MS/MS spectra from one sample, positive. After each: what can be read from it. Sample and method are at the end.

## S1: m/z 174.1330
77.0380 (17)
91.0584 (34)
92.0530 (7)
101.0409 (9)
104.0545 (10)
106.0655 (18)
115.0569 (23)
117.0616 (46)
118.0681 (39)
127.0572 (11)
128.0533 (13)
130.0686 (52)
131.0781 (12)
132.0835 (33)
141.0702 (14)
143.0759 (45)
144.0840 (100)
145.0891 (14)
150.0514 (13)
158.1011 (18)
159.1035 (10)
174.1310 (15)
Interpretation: Not annotated. RT = 2.9 min

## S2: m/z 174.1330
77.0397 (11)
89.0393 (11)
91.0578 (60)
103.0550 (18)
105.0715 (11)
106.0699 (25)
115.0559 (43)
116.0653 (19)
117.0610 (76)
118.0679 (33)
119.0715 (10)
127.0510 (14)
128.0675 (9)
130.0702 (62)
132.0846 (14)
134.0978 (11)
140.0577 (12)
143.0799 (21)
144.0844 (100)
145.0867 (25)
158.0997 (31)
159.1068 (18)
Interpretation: Losses from the precursor: C3H6 to 132.0846, C5H8 to 106.0699. RT = 2.9 min

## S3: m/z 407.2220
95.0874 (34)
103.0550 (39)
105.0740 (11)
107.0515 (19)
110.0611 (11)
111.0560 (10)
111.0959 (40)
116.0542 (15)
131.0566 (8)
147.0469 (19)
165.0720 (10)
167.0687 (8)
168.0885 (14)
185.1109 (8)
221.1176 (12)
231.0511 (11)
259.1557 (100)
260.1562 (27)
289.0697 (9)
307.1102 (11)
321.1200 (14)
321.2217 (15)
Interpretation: Losses from the precursor: C3H2O3 to 321.2217. Low-mass fragments fit 111.0560 C5H7N2O+, 110.0611 C6H8NO+, 103.0550 C8H7+. RT = 2.8 min

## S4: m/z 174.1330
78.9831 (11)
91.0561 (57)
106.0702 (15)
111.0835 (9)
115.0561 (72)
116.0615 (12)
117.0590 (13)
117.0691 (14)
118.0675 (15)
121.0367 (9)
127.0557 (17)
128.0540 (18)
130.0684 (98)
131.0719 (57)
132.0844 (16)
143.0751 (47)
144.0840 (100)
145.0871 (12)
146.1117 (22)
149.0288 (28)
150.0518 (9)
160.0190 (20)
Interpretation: Losses from the precursor: C3H6 to 132.0844, C5H8 to 106.0702. RT = 3.1 min

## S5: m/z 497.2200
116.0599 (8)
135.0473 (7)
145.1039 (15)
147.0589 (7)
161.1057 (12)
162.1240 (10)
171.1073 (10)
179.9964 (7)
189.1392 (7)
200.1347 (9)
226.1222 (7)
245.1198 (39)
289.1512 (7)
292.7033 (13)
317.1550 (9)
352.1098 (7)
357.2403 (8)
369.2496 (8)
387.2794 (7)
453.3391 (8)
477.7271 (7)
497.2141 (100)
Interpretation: Losses from the precursor: C6H12O6 to 317.1550. RT = 3.0 min

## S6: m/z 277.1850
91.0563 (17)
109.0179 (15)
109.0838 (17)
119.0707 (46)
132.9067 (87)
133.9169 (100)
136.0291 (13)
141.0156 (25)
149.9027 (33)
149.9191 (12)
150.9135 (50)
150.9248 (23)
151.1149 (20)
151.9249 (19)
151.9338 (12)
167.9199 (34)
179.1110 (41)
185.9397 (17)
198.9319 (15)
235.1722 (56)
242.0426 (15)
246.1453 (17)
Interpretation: Low-mass fragments fit 119.0707 C5H11O3+. RT = 2.8 min

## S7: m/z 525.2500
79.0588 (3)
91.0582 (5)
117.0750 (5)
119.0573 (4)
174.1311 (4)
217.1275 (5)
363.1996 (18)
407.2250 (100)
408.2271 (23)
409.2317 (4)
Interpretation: Tentative composition C28H38NaO8+. A better scan would help confirm this. RT = 2.9 min

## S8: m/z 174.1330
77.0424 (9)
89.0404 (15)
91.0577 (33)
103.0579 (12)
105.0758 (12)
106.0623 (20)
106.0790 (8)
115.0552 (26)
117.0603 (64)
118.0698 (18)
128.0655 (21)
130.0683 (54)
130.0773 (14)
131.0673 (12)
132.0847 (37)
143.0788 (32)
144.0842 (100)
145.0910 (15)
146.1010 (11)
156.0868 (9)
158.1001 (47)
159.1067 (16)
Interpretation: Losses from the precursor: C2H4 to 146.1010, C3H6 to 132.0847, C4H8 to 118.0698. RT = 2.8 min

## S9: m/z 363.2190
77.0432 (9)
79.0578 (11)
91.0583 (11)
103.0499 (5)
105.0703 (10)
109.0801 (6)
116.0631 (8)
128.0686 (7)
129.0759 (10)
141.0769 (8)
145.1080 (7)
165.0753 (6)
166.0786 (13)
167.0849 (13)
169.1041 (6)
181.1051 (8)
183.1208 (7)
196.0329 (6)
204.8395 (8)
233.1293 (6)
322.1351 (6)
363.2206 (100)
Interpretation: Tentative composition C21H31O5+. RT = 3.1 min

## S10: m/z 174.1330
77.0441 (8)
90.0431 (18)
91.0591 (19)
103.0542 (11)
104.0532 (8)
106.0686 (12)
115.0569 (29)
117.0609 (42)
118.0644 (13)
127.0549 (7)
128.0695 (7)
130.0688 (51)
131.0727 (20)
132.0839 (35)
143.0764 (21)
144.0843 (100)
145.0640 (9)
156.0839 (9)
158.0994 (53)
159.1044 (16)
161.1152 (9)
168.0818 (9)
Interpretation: Losses from the precursor: C5H8 to 106.0686. RT = 2.9 min

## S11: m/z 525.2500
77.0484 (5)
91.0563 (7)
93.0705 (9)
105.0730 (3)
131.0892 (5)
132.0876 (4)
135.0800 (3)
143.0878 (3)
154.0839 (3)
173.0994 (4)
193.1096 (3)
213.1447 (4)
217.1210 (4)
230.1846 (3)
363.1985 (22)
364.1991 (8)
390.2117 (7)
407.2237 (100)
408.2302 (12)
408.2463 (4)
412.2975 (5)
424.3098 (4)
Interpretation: Tentative composition C28H38NaO8+. RT = 2.8 min.
Candidates for C28H38O8 [M+Na]+, with the chance of each: 0.11 7-O-succinyl macrolactin A, CC1CCCC=CC=CC(O)CC(O)CC=CC=CC(OC(=O)CCC(=O)O)CC=CC=CC(=O)O1 | 0.89 something else

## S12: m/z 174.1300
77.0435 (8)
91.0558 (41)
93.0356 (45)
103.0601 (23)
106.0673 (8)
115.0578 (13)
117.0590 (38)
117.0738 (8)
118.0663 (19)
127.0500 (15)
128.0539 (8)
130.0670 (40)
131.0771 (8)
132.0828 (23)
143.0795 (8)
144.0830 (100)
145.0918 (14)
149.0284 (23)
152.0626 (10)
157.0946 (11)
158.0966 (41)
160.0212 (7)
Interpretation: Losses from the precursor: C3H6 to 132.0828, C4H8 to 118.0663. Tentative composition C12H16N+. A better scan would help confirm this. Much of the strong signal is not assigned to this ion. RT = 3.1 min

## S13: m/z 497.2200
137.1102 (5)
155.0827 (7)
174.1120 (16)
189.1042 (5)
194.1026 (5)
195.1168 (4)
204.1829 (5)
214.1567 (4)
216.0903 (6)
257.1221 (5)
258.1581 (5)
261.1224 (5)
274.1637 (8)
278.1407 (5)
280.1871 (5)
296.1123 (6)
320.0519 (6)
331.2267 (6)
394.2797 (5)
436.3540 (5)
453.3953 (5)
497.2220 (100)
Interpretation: Low-mass fragments fit 155.0827 C7H11N2O2+. RT = 3.1 min

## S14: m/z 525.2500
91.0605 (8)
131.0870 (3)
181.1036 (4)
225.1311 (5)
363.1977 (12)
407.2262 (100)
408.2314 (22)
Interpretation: Tentative composition C28H38NaO8+. RT = 2.9 min.
Candidates for C28H38O8 [M+Na]+, with the chance of each: 0.11 7-O-succinyl macrolactin A, CC1CCCC=CC=CC(O)CC(O)CC=CC=CC(OC(=O)CCC(=O)O)CC=CC=CC(=O)O1 | 0.89 something else

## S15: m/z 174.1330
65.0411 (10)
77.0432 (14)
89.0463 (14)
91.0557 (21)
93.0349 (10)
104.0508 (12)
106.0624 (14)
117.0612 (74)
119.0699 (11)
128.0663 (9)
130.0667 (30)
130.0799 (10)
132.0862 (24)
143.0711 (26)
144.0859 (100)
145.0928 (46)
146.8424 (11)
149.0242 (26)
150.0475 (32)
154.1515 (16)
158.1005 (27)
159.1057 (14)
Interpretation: Losses from the precursor: C3H6 to 132.0862. Ranked ion formulas (unconfirmed): C9H20NS+ (35% of fragment height). RT = 2.9 min

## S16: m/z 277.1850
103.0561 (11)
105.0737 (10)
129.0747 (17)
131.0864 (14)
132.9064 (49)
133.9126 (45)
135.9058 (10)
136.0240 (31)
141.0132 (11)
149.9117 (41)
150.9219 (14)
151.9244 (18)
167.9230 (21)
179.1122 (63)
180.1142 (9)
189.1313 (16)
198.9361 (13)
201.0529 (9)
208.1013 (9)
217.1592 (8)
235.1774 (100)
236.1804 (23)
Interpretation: Tentative composition C14H29O3S+. The call may need more than this one scan. Much of the strong signal is not assigned to this ion. RT = 2.8 min

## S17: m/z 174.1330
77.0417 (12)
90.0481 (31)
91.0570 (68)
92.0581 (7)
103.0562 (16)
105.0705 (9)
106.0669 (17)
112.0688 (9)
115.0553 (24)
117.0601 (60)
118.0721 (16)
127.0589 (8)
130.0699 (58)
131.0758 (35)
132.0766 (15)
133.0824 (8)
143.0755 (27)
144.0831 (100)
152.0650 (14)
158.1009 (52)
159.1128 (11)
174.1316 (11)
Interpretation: Not annotated. RT = 2.8 min

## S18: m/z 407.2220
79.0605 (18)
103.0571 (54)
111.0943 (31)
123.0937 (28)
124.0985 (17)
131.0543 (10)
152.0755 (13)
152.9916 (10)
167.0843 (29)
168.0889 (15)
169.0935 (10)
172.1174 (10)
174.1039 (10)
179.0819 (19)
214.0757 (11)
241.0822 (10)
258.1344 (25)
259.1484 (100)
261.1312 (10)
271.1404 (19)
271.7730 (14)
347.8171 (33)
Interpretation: Unassigned. RT = 2.8 min

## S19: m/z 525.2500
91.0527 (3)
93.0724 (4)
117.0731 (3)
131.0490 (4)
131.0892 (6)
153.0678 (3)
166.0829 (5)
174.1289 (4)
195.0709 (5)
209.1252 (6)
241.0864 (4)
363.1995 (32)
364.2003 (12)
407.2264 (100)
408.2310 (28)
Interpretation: Tentative composition C28H38NaO8+. RT = 2.8 min.
Candidates for C28H38O8 [M+Na]+, with the chance of each: 0.11 7-O-succinyl macrolactin A, CC1CCCC=CC=CC(O)CC(O)CC=CC=CC(OC(=O)CCC(=O)O)CC=CC=CC(=O)O1 | 0.89 something else

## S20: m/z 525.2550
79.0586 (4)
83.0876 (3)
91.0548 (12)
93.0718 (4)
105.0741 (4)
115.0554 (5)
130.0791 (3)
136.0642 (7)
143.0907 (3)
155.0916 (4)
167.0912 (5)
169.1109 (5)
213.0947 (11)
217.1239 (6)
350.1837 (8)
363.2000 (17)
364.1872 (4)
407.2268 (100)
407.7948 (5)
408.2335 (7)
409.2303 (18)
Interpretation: Losses from the precursor: C6H10O5 to 363.2000. Low-mass fragments fit 91.0548 C7H7+. RT = 2.9 min

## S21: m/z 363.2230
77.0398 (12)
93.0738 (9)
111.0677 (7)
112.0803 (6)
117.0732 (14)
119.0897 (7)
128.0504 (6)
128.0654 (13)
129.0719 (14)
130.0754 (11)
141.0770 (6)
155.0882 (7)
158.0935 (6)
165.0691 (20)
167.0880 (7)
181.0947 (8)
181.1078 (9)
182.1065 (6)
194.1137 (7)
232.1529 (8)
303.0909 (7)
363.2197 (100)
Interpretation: Low-mass fragments fit 158.0935 C6H12N3O2+, 128.0504 C9H6N+, 77.0398 C6H5+. RT = 3.1 min

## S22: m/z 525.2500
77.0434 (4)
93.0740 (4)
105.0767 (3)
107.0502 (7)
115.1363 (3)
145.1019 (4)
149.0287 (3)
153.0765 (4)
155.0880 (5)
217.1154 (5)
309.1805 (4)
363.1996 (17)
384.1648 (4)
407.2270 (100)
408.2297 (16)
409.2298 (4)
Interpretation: Tentative composition C28H38NaO8+. A better scan would help confirm this. Much of the strong signal is not assigned to this ion. RT = 3.0 min

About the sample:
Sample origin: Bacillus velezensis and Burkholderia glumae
Instrument: Xevo G2 Q-Tof
Preparation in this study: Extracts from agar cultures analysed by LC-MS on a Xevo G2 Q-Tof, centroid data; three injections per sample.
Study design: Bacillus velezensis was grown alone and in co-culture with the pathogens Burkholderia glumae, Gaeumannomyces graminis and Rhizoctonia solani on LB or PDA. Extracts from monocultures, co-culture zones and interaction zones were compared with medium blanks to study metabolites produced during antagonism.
Setting: co-culture zone, B. velezensis side
Treatment: co-culture with B. glumae
Dataset: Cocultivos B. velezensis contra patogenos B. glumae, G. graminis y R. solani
Tags: coculture
Repository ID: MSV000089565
